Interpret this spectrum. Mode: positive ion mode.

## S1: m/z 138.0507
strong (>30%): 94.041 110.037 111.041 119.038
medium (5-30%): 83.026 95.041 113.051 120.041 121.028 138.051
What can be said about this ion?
Best ion formula, uncertain: C2H8N3O4+. May be an in-source fragment. It comes off at 41 s.

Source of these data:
Sample origin: Mus musculus
Mass spectrometer: maXis
Health: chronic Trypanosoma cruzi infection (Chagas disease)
Material: heart tissue
Dataset: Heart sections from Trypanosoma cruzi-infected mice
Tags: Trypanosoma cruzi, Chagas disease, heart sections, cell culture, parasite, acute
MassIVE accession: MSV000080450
